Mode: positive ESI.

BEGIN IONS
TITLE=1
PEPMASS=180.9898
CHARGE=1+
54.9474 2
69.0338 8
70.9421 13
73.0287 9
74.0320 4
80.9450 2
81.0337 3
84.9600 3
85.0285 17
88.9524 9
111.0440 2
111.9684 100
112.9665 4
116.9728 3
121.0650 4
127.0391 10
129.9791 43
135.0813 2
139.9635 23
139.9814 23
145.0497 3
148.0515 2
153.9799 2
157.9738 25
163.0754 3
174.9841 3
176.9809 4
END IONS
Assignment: Likely inorganic or metal-containing ion. (p = 0.80). It comes off at 0.2 min.

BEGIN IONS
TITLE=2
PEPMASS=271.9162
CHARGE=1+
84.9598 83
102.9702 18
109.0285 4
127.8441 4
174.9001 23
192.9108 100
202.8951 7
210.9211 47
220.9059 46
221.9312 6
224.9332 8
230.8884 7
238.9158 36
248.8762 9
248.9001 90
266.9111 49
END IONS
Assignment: Likely inorganic or metal-containing ion. (p = 0.80). It comes off at 0.2 min.

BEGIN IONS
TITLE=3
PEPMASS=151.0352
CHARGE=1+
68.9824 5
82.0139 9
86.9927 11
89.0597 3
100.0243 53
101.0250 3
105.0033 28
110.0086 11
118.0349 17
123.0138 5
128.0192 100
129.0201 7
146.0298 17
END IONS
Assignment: Probably not a sample metabolite as such: magnesium adduct ion, MgC5H7N2O2+. (p = 0.79). It comes off at 0.2 min.

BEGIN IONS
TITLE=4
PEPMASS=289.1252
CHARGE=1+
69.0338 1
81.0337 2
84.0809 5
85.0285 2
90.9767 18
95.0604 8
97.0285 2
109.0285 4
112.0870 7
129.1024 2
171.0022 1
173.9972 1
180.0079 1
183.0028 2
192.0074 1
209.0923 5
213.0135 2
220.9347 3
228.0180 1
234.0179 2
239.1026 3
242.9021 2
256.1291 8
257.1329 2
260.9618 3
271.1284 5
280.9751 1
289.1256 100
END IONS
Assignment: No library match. Formula: undetermined. Fragments with one fitting formula: 112.0870 C5H10N3+, 109.0285 C6H5O2+, 95.0604 C5H7N2+, 84.0809 C5H10N+, 81.0337 C5H5O+. It comes off at 0.2 min.

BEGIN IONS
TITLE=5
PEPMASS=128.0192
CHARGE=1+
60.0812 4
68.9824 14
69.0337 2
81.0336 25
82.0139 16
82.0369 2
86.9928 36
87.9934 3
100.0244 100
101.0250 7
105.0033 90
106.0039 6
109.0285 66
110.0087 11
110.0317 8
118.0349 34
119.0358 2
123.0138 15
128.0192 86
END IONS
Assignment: Probably not a sample metabolite as such: magnesium adduct ion, MgC3H6NO3+. (p = 0.73). It comes off at 0.2 min.

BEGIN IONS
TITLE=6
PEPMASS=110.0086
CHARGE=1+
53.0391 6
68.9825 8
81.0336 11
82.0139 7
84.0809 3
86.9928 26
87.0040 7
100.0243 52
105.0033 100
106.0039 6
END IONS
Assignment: Probably not a sample metabolite as such: magnesium adduct ion, MgC3H4NO2+. (p = 0.96). It comes off at 0.2 min.

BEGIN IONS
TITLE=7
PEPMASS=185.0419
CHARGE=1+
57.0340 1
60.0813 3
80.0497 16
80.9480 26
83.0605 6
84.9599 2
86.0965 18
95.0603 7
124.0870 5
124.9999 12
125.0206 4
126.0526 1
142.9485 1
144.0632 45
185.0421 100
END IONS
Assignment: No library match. Formula: undetermined. Fragments with one fitting formula: 80.0497 C5H6N+. It comes off at 0.2 min.

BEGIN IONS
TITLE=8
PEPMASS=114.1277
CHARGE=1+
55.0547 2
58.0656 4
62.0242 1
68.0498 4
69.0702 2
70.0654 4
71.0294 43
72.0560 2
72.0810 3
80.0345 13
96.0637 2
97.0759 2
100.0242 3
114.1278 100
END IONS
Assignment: The ion is C7H16N+. It comes off at 0.3 min.

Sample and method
Source given for the study: environmental samples
Instrument: Q Exactive
Preparation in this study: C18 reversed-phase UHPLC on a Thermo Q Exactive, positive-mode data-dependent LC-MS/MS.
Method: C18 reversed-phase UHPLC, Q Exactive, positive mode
Study: EMP 500 Metabolomics
